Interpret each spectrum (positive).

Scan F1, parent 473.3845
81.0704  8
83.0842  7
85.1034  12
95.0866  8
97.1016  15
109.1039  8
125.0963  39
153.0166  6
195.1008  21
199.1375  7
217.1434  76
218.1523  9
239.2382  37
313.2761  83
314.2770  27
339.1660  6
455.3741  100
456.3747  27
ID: Ion formula probably C27H53O6+. A better scan would help confirm this. Estimated probability 0.80. Retention 451 s.
Annotated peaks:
455.3741 = C27H51O5+ loss of H2O
239.2382 = C16H31O+
217.1434 = C11H21O4+
125.0963 = C8H13O+
97.1016 = C7H13+
95.0866 = C7H11+
81.0704 = C6H9+

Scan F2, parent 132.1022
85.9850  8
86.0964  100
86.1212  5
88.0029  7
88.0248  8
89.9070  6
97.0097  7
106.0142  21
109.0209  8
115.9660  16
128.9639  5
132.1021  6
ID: [M+H]+ of C6H13NO2; a weak lead is Leucine, CC(C)CC(N)C(=O)O or something close to it. Likely class: Carboxylic acids and derivatives. Estimated probability 0.51. Retention 458 s.
Annotated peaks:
132.1021 = precursor
86.0964 = C5H12N+ loss of CH2O2
Possible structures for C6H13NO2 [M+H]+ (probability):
Leucine, CC(C)CC(N)C(=O)O (51%)
Isoleucine, CCC(C)C(N)C(=O)O (7%)
other (42%)

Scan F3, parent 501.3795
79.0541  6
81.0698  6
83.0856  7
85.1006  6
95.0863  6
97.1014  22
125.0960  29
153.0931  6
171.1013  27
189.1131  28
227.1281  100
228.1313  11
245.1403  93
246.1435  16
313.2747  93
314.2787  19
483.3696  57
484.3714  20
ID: Ion formula probably C28H53O7+. Retention 447 s.
Annotated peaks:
483.3696 = C28H51O6+ loss of H2O
313.2747 = C19H37O3+
227.1281 = C12H19O4+
189.1131 = C9H17O4+
171.1013 = C9H15O3+
125.0960 = C8H13O+
97.1014 = C7H13+
95.0863 = C7H11+
85.1006 = C6H13+
83.0856 = C6H11+
81.0698 = C6H9+
79.0541 = C6H7+

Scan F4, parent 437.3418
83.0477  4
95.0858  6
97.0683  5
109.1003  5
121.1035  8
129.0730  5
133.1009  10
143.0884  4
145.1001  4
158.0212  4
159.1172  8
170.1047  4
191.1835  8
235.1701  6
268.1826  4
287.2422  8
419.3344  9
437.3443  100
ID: Ion formula probably C30H45O2+. Retention 467 s.

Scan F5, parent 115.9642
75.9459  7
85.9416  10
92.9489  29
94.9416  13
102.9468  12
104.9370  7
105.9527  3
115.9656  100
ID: Likely inorganic or metal-containing ion. A better scan would help confirm this. Estimated probability 0.78. Retention 462 s.

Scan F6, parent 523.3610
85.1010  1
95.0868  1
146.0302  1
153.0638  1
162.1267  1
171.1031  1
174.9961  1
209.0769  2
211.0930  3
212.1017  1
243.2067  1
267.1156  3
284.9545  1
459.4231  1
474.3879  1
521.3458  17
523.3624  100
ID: Ion formula probably C28H52NaO7+. A better scan would help confirm this. Retention 446 s.

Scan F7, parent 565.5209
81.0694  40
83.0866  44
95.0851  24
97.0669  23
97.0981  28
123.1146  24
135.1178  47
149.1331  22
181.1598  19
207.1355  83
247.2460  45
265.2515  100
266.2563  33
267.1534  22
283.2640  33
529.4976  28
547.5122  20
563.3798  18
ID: Ion formula C36H69O4+; adduct and structure open. Retention 445 s.

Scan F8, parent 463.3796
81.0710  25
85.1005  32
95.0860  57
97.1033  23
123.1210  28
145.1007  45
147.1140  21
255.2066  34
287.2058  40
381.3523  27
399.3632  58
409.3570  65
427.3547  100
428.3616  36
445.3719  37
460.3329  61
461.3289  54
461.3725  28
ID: Ion formula probably C29H51O4+. Much of the strong signal is not assigned to this ion. Retention 466 s.

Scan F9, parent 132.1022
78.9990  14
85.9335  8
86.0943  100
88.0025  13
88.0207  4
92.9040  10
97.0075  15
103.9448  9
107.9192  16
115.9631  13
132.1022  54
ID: Ion formula C6H14NO2+; adduct and structure open. Retention 457 s.

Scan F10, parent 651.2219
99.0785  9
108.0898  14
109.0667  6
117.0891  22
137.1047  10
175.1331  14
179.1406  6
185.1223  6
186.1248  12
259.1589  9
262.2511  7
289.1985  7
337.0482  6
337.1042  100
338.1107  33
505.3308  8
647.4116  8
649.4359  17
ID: Ion formula probably C36H36NaO10+. Estimated probability 0.57. Retention 466 s.
Annotated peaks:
338.1107 = C27H14+•
337.1042 = C18H18NaO5+
179.1406 = C10H20NaO+
175.1331 = C9H19O3+

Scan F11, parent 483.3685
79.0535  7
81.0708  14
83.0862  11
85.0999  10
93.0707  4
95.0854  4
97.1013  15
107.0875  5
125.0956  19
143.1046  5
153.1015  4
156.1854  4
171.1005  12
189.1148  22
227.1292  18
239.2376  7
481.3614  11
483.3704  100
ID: Low-mass fragments fit 97.1013 C7H13+, 95.0854 C7H11+, 93.0707 C7H9+, 83.0862 C6H11+. Retention 447 s.

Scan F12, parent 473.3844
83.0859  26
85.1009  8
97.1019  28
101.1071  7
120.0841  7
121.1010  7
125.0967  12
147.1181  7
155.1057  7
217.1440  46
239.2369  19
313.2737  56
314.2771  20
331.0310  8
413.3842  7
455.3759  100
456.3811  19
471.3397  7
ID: Ion formula C27H53O6+; adduct and structure open. Likely class: Glycerolipids. Estimated probability 1.00. Retention 453 s.
Annotated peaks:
313.2737 = C19H37O3+
239.2369 = C16H31O+
217.1440 = C11H21O4+
125.0967 = C8H13O+
121.1010 = C9H13+
97.1019 = C7H13+
85.1009 = C6H13+
83.0859 = C6H11+

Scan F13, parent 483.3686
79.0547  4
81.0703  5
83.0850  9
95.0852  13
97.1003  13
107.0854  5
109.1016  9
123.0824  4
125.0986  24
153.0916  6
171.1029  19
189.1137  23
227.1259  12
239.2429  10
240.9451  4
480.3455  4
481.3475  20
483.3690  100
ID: Ion formula C28H51O6+; adduct and structure open. Another ion of the same compound would help confirm this. Retention 446 s.

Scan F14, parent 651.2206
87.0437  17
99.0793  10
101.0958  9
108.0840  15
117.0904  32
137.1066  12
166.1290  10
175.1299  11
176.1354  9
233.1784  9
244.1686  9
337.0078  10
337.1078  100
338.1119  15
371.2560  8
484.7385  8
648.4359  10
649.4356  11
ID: Ion formula probably C36H36NaO10+. A better scan would help confirm this. Estimated probability 0.73. Retention 459 s.
Annotated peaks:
337.1078 = C20H17O5+
117.0904 = C6H13O2+
101.0958 = C6H13O+
87.0437 = C4H7O2+

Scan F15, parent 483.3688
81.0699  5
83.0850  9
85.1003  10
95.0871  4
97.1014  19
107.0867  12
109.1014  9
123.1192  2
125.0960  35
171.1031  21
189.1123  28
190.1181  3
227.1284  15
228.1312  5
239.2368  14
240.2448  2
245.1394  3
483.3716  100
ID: Low-mass fragments fit 109.1014 C8H13+, 97.1014 C7H13+, 83.0850 C6H11+, 81.0699 C6H9+. Retention 449 s.

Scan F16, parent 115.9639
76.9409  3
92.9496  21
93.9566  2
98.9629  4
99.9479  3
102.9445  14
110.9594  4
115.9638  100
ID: Likely inorganic or metal-containing ion. Estimated probability 0.80. Retention 464 s.

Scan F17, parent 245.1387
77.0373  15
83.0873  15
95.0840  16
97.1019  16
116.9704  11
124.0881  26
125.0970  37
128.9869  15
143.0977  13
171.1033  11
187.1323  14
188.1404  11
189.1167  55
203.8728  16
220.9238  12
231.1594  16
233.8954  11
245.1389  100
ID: Ion formula probably C12H21O5+. The call may need more than this one scan. Retention 447 s.

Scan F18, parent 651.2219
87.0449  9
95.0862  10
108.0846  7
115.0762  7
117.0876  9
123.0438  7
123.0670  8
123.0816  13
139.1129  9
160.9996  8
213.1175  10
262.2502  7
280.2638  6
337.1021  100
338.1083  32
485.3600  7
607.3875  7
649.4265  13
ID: Ion formula probably C36H36NaO10+. Estimated probability 0.57. Retention 468 s.
Annotated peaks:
123.0438 = C7H7O2+
115.0762 = C6H11O2+
95.0862 = C7H11+
87.0449 = C4H7O2+

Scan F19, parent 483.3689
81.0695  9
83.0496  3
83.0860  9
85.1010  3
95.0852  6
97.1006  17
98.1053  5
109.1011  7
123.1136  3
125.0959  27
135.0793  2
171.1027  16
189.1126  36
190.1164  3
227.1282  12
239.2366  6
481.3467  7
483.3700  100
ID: Ion formula probably C28H51O6+. Another ion of the same compound would help confirm this. Estimated probability 0.54. Retention 448 s.
Annotated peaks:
483.3700 = precursor
239.2366 = C16H31O+
227.1282 = C12H19O4+
189.1126 = C9H17O4+
171.1027 = C9H15O3+
125.0959 = C8H13O+
109.1011 = C8H13+
97.1006 = C7H13+
95.0852 = C7H11+
85.1010 = C6H13+
83.0860 = C6H11+
83.0496 = C5H7O+
81.0695 = C6H9+

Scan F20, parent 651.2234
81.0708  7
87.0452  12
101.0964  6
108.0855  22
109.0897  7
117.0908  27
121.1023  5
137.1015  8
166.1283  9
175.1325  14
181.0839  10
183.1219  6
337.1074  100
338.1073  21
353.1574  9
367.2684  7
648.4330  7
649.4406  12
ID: Ion formula probably C36H36NaO10+. A better scan would help confirm this. Estimated probability 0.80. Retention 460 s.
Annotated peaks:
353.1574 = C16H26NaO7+
337.1074 = C20H17O5+
181.0839 = C8H14NaO3+
175.1325 = C9H19O3+
121.1023 = C9H13+
117.0908 = C6H13O2+
101.0964 = C6H13O+
81.0708 = C6H9+

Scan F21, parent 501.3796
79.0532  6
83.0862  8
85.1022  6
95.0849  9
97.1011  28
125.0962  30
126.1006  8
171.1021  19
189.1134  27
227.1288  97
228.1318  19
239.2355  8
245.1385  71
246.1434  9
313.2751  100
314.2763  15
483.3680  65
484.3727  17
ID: Ion formula probably C28H53O7+. Retention 448 s.
Annotated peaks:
483.3680 = C28H51O6+ loss of H2O
313.2751 = C19H37O3+
245.1385 = C12H21O5+
227.1288 = C12H19O4+
171.1021 = C9H15O3+
125.0962 = C8H13O+
97.1011 = C7H13+
95.0849 = C7H11+
85.1022 = C6H13+
83.0862 = C6H11+

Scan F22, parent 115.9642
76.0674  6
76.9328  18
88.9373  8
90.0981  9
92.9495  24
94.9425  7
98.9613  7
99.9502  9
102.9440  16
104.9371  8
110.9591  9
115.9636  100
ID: Likely inorganic or metal-containing ion. Estimated probability 0.80. Retention 463 s.

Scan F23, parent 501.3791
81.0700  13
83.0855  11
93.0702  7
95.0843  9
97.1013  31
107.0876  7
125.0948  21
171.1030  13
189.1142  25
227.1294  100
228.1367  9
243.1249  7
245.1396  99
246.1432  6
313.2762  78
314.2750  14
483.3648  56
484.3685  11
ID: Ion formula C28H53O7+; adduct and structure open. A better scan would help confirm this. Retention 445 s.

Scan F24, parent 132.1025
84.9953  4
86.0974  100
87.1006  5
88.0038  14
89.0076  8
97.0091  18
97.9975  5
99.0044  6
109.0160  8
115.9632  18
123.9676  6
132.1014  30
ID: [M+H]+ of C6H13NO2; a weak lead is Leucine, CC(C)CC(N)C(=O)O or something close to it. Likely class: Carboxylic acids and derivatives. A better scan would help confirm this. Estimated probability 0.64. Retention 455 s.
Annotated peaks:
132.1014 = precursor
86.0974 = C5H12N+ loss of CH2O2
Possible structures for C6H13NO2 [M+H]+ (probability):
Leucine, CC(C)CC(N)C(=O)O (64%)
Isoleucine, CCC(C)C(N)C(=O)O (5%)
other (31%)

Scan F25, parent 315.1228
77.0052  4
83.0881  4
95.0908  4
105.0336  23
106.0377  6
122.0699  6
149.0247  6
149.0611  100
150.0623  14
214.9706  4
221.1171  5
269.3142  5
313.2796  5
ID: Ion formula C18H19O5+; adduct and structure open. A better scan would help confirm this. Retention 466 s.

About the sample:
Sample origin: Homo sapiens
Instrument: maXis
Extract: ethanol extraction
Recent antibiotic use: <1 month
Material: stool
Project: CMI - UVA Fecal Metabolomics 10.11.2018
